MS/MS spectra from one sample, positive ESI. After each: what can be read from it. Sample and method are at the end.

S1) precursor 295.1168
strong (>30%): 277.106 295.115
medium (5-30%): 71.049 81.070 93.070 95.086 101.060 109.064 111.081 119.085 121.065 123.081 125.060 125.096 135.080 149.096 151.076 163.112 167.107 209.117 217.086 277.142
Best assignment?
Losses from the precursor: H2O to 277.106, C3H2O3 to 209.117. Fragments with one fitting formula: 163.112 C11H15O+, 151.076 C9H11O2+, 149.096 C10H13O+, 135.080 C9H11O+, 125.096 C8H13O+, 125.060 C7H9O2+, 123.081 C8H11O+, 121.065 C8H9O+, 119.085 C9H11+, 111.081 C7H11O+, 101.060 C5H9O2+, 95.086 C7H11+, 93.070 C7H9+, 81.070 C6H9+, 71.049 C4H7O+. Ranked ion formulas (unconfirmed): C14H16N4NaO2+, score 0.12. tR 2.7 min.

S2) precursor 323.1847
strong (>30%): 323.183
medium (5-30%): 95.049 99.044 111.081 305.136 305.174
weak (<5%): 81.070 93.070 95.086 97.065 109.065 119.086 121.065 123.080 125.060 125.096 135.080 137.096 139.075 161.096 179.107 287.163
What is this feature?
Losses from the precursor: H2O to 305.174, 2 H2O to 287.163. Fragments with one fitting formula: 137.096 C9H13O+, 135.080 C9H11O+, 125.096 C8H13O+, 125.060 C7H9O2+, 123.080 C8H11O+, 121.065 C8H9O+, 119.086 C9H11+, 111.081 C7H11O+, 109.065 C7H9O+, 99.044 C5H7O2+, 97.065 C6H9O+, 95.086 C7H11+, 95.049 C6H7O+, 93.070 C7H9+, 81.070 C6H9+. tR 3.0 min.

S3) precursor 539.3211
strong (>30%): 99.081 [C6H11O+] 127.075 [C7H11O2+] 159.117 173.133 485.289 [C29H41O6+ loss of 3 H2O] 539.328 [C29H47O9+ precursor]
medium (5-30%): 131.086 145.101 157.101 161.133 171.117 175.112 [C12H15O+] 177.091 [C11H13O2+] 187.112 [C13H15O+] 189.128 [C13H17O+] 201.127 [C14H17O+] 203.144 [C14H19O+] 219.138 [C14H19O2+] 231.138 [C15H19O2+] 437.269 [C28H37O4+ loss of CH10O5] 467.281 [C29H39O5+ loss of H8O4] 503.301 [C29H43O7+ loss of 2 H2O]
What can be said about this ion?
Tentative composition C29H47O9+. tR 3.1 min.

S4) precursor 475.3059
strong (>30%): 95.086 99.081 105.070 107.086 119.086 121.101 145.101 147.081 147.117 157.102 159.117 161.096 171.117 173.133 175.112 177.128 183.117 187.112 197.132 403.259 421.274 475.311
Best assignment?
Losses from the precursor: 3 H2O to 421.274. Ranked ion formulas (unconfirmed): C28H43O6+, score 0.89. Assuming C28H43O6+: peaks explained: 421.274 C28H37O3+, 197.132 C15H17+, 187.112 C13H15O+, 183.117 C14H15+, 177.128 C12H17O+, 175.112 C12H15O+, 161.096 C11H13O+, 147.081 C10H11O+, 119.086 C9H11+, 107.086 C8H11+, 105.070 C8H9+, 99.081 C6H11O+, 95.086 C7H11+. tR 3.2 min.

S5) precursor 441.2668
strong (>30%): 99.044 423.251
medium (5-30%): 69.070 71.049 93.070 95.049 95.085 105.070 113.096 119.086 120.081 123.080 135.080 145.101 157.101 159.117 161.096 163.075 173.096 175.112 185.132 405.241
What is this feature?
Fragments with one fitting formula: 135.080 C9H11O+, 123.080 C8H11O+, 120.081 C8H10N+, 119.086 C9H11+, 113.096 C7H13O+, 105.070 C8H9+, 99.044 C5H7O2+, 95.085 C7H11+, 95.049 C6H7O+, 93.070 C7H9+, 71.049 C4H7O+, 69.070 C5H9+. tR 3.2 min.

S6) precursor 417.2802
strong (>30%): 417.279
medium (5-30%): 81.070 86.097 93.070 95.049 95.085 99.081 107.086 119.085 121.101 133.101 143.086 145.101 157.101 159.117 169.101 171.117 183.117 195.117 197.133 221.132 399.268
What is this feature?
Fragments with one fitting formula: 169.101 C13H13+, 143.086 C11H11+, 119.085 C9H11+, 107.086 C8H11+, 99.081 C6H11O+, 95.085 C7H11+, 95.049 C6H7O+, 93.070 C7H9+, 86.097 C5H12N+, 81.070 C6H9+. tR 3.2 min.

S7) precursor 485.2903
strong (>30%): 113.060 [C6H9O2+] 485.292 [C29H41O6+ precursor]
medium (5-30%): 95.049 [C6H7O+] 97.065 [C6H9O+] 99.081 [C6H11O+] 107.086 [C8H11+] 119.086 [C9H11+] 131.086 133.101 135.081 [C9H11O+] 145.102 147.117 157.101 159.117 171.117 173.133 185.133 [C14H17+] 187.113 [C13H15O+] 189.127 [C13H17O+] 201.128 [C14H17O+] 449.269 [C29H37O4+ loss of 2 H2O] 467.281
Identity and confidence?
Tentative composition C29H41O6+. tR 3.3 min.

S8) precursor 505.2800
strong (>30%): 99.080 [C6H11O+] 107.086 [C8H11+] 119.086 [C9H11+] 131.086 145.101 157.101 159.117 171.117 173.133 217.122 [C14H17O2+] 487.307
medium (5-30%): 105.070 [C8H9+] 113.060 [C6H9O2+] 133.101 143.085 [C11H11+] 147.081 [C10H11O+] 161.096 [C11H13O+] 189.128 [C13H17O+] 201.128 [C14H17O+] 203.143 [C14H19O+] 213.127 [C15H17O+] 451.285
What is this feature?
Tentative composition C28H41O8+. tR 3.3 min.

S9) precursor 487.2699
strong (>30%): 95.086 [C7H11+] 99.080 [C6H11O+] 107.086 [C8H11+] 119.086 [C9H11+] 131.086 133.101 145.101 147.117 159.117 161.133 171.117 173.133 185.133 [C14H17+] 189.127 [C13H17O+] 201.127 [C14H17O+] 203.143 [C14H19O+] 217.122 [C14H17O2+] 231.138 [C15H19O2+] 265.142 439.285 451.285 469.296
What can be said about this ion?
Tentative composition C28H39O7+. tR 3.4 min.

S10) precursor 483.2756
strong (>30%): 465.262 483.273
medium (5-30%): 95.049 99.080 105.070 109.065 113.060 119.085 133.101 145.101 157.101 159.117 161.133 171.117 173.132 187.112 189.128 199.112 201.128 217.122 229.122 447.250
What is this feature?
Fragments with one fitting formula: 119.085 C9H11+, 113.060 C6H9O2+, 109.065 C7H9O+, 105.070 C8H9+, 99.080 C6H11O+, 95.049 C6H7O+. tR 3.4 min.

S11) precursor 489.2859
strong (>30%): 95.086 [C7H11+] 99.081 [C6H11O+] 105.070 [C8H9+] 107.086 [C8H11+] 119.086 [C9H11+] 121.101 131.086 133.101 145.101 147.117 157.101 159.117 161.096 [C11H13O+] 171.117 173.133 183.117 [C14H15+] 185.133 [C14H17+] 189.127 [C13H17O+] 201.127 [C14H17O+] 207.138 [C13H19O2+] 219.138 [C14H19O2+] 441.301
What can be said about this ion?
Tentative composition C28H41O7+. This ion alone may not settle the call. tR 3.4 min.

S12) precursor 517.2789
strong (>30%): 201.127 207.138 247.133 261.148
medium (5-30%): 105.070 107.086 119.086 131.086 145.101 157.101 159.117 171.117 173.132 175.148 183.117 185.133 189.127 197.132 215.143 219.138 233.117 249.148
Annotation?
Fragments with one fitting formula: 119.086 C9H11+, 107.086 C8H11+, 105.070 C8H9+. Ranked ion formulas (unconfirmed): C29H41O8+, score 0.31. tR 3.4 min.

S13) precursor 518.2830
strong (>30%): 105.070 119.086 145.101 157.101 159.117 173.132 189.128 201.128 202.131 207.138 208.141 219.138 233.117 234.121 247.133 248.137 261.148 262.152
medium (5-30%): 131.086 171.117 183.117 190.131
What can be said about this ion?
Fragments with one fitting formula: 119.086 C9H11+, 105.070 C8H9+. tR 3.4 min.

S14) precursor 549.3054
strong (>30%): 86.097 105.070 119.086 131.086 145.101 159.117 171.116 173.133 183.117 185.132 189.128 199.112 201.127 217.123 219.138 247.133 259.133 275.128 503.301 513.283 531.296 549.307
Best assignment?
Losses from the precursor: 2 H2O to 513.283. Fragments with one fitting formula: 119.086 C9H11+, 105.070 C8H9+, 86.097 C5H12N+. tR 3.5 min.

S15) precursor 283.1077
strong (>30%): 241.097 [C14H13N2O2+ loss of C2H2O] 269.092 [C15H13N2O3+ loss of CH2] 283.108 [C16H15N2O3+ precursor]
medium (5-30%): 99.044 [C5H7O2+ loss of C11H8N2O] 247.133 265.143
weak (<5%): 81.070 [C6H9+] 93.070 95.085 105.070 107.086 109.101 111.080 119.085 [C9H11+ loss of C7H4N2O3] 121.101 137.096 145.101 159.117 163.112 171.117 205.122 223.133
Identity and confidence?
Likely formula C16H14N2O3 ([M+H]+, ion C16H15N2O3+). tR 3.5 min.

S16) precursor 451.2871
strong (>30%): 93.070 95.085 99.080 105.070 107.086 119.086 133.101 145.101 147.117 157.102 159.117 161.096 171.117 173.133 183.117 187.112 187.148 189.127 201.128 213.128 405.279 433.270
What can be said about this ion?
Fragments with one fitting formula: 119.086 C9H11+, 107.086 C8H11+, 105.070 C8H9+, 99.080 C6H11O+, 95.085 C7H11+, 93.070 C7H9+. Ranked ion formulas (unconfirmed): C26H43O4S+, score 0.15. tR 3.5 min.

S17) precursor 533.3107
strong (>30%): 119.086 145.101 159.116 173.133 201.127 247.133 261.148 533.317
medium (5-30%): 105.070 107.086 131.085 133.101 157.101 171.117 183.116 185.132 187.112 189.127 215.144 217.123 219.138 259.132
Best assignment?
Fragments with one fitting formula: 119.086 C9H11+, 107.086 C8H11+, 105.070 C8H9+. tR 3.6 min.

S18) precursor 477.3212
strong (>30%): 95.086 [C7H11+] 301.179 [C19H25O3+ loss of C9H20O3]
medium (5-30%): 69.070 [C5H9+] 81.070 [C6H9+] 83.086 [C6H11+] 93.070 [C7H9+] 97.065 [C6H9O+] 107.086 [C8H11+] 111.080 [C7H11O+] 113.096 [C7H13O+] 119.086 [C9H11+] 121.101 123.117 [C9H15+] 135.080 [C9H11O+] 145.101 147.117 163.075 [C10H11O2+] 171.117 173.096 [C12H13O+] 299.165 355.227 357.206
Which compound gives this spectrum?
[M+H]+ of C28H44O6; best candidate, uncertain: C=C(CC(O)C(C)(O)C1CCC2(O)C3=CC(=O)C4CC(O)C(O)CC4(C)C3CCC12C)C(C)C. Class: Steroids and steroid derivatives. tR 3.6 min.
Possible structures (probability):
  C=C(CC(O)C(C)(O)C1CCC2(O)C3=CC(=O)C4CC(O)C(O)CC4(C)C3CCC12C)C(C)C as [M+H]+, p=0.55
  CC(C)C(C)C1OC1C(C)(O)C1CCC2(O)C3=CC(=O)C4CC(O)C(O)CC4(C)C3CCC12C as [M+H]+, p=0.22
  Panuosterone, CC(C)C(C)(O)CC(O)C(C)(O)C1CCC2(O)C3=CC(=O)C4CC(O)C(O)CC4(C)C3CCC12C as [M+H-H2O]+, p=0.07
  none of these, p=0.16

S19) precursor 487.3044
strong (>30%): 107.086 [C8H11+] 113.060 [C6H9O2+] 119.086 [C9H11+] 145.101 157.101 159.117 487.306 [C29H43O6+ precursor]
medium (5-30%): 93.070 [C7H9+] 95.086 [C7H11+] 99.081 [C6H11O+] 105.070 [C8H9+] 131.086 133.101 161.096 [C11H13O+] 161.132 171.117 173.132 185.133 [C14H17+] 189.128 [C13H17O+] 201.127 [C14H17O+] 203.143 [C14H19O+] 469.297
Annotation?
Tentative composition C29H43O6+. tR 3.7 min.

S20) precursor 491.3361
strong (>30%): 109.101 [C8H13+] 301.180 [C19H25O3+ loss of C10H22O3]
medium (5-30%): 67.055 [C5H7+] 95.049 [C6H7O+] 95.086 [C7H11+] 107.086 [C8H11+] 127.112 [C8H15O+] 135.117 137.132 [C10H17+] 145.101 153.128 [C10H17O+] 155.143 [C10H19O+] 171.138 [C10H19O2+] 193.159 [C13H21O+] 219.138 [C14H19O2+] 283.170 303.196 [C19H27O3+ loss of C10H20O3] 329.211 [C21H29O3+ loss of C8H18O3] 357.206 437.306 [C29H41O3+ loss of 3 H2O] 455.318 473.328 [C29H45O5+ loss of H2O]
What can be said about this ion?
[M+H-H2O]+ of C29H48O7; a weak lead is Rapisterone C, CCC(CC(O)C(C)(O)C1CCC2(O)C3=CC(=O)C4CC(O)C(O)CC4(C)C3CCC12C)C(C)(C)O or something close to it. tR 3.7 min.
Possible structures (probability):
  Rapisterone C, CCC(CC(O)C(C)(O)C1CCC2(O)C3=CC(=O)C4CC(O)C(O)CC4(C)C3CCC12C)C(C)(C)O as [M+H-H2O]+, p=0.13
  C=C(CO)C(CC)CC(O)C(C)C1CCC2(O)C3=CC(=O)C4CC(O)C(O)CC4(C)C3CCC12C as [M+H]+, p=0.03
  none of these, p=0.84

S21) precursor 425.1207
strong (>30%): 425.121 [C21H22NaO8+ precursor]
medium (5-30%): 377.099 [C20H18NaO6+ loss of CH4O2] 395.111 [C20H20NaO7+ loss of CH2O]
weak (<5%): 81.070 [C6H9+] 93.070 [C7H9+] 95.086 [C7H11+] 107.086 [C8H11+] 109.101 [C8H13+] 121.101 133.101 145.101 147.117 149.096 [C10H13O+] 159.117 161.096 [C11H13O+] 173.096 [C12H13O+] 173.133 175.112 [C12H15O+] 185.133 [C14H17+] 365.100 [C19H18NaO6+ loss of C2H4O2] 407.111 [C21H20NaO7+ loss of H2O] 407.246
Identity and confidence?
Tentative composition C21H22NaO8+. tR 3.8 min.

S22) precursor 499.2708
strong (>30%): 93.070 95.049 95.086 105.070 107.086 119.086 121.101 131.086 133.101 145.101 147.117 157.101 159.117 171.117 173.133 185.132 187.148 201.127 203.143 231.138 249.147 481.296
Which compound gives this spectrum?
Fragments with one fitting formula: 119.086 C9H11+, 107.086 C8H11+, 105.070 C8H9+, 95.086 C7H11+, 95.049 C6H7O+, 93.070 C7H9+. Ranked ion formulas (unconfirmed): C30H35N4O3+, score 0.20; C29H39O7+, score 0.16. tR 3.8 min.

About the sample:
Source given for the study: environmental samples
Mass spectrometer: Q Exactive
Preparation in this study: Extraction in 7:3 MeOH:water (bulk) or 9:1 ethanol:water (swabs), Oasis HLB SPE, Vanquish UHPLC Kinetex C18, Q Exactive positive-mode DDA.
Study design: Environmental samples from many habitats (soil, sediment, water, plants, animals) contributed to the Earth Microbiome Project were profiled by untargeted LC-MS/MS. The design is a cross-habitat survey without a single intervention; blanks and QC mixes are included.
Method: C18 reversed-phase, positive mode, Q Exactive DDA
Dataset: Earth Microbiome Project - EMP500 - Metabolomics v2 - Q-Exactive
